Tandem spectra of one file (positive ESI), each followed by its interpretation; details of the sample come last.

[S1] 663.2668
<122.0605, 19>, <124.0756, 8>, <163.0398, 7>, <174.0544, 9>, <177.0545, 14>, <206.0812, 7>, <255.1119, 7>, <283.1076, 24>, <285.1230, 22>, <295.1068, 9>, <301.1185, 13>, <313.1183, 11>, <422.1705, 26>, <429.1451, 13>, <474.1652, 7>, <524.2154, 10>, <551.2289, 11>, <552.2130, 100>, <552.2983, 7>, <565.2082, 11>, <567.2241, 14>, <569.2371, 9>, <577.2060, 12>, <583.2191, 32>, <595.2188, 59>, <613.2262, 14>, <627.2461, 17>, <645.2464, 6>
Ion formula probably C31H44NaO14+. This scan alone may not settle the call. tR 5.1 min.

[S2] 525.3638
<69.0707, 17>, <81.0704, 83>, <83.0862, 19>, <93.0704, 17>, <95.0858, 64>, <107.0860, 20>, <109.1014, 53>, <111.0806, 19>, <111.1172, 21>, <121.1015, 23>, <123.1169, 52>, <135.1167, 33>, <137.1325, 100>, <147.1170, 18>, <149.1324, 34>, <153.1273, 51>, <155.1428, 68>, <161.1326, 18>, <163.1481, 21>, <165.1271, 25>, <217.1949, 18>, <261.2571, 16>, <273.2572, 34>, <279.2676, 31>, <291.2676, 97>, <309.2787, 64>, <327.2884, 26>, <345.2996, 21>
Mass differences fit C6H12O6 to 345.2996. Low-mass fragments fit 163.1481 C12H19+, 161.1326 C12H17+, 149.1324 C11H17+, 147.1170 C11H15+, 137.1325 C10H17+, 135.1167 C10H15+, 123.1169 C9H15+, 121.1015 C9H13+, 111.1172 C8H15+, 109.1014 C8H13+, 107.0860 C8H11+, 95.0858 C7H11+, 93.0704 C7H9+, 83.0862 C6H11+, 81.0704 C6H9+, 69.0707 C5H9+. tR 5.1 min.

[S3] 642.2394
<81.0340, 4>, <85.0290, 6> C4H5O2+, <91.0547, 7> C7H7+, <97.0289, 5> C5H5O2+, <105.0186, 4>, <107.0495, 100> C7H7O+, <109.0285, 21> C6H5O2+, <127.0391, 29>, <141.0179, 4> C6H5O4+, <145.0493, 9> C6H9O4+, <147.0287, 4>, <147.0805, 3>, <159.0287, 3>, <165.0911, 3>, <175.1116, 4> C12H15O+, <193.1229, 11> C12H17O2+, <197.0961, 5> C14H13O+, <199.0763, 3>, <213.0391, 5> C9H9O6+, <215.0704, 8> C13H11O3+, <231.0488, 9>, <273.0608, 3>, <336.7955, 3>, <339.0714, 3>, <357.0819, 13> C15H17O10+, <375.0918, 16> C15H19O11+, <393.1024, 4>, <463.1238, 4> C22H23O11+
Ion C29H40NO15+, likely [M+NH4]+ of C29H36O15; structure open. (p = 0.84). tR 5.2 min.
Possible structures for C29H36O15 [M+NH4]+ (probability): O=C(CC(=O)OCC1OC(Oc2ccccc2CO)C(O)C(O)C1O)OCC1OC(OCc2ccccc2)C(O)C(O)C1O (in silico) 0.11 | other 0.89

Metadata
Species: Chamaedorea metallica
Mass spectrometer: Orbitrap Fusion
Sample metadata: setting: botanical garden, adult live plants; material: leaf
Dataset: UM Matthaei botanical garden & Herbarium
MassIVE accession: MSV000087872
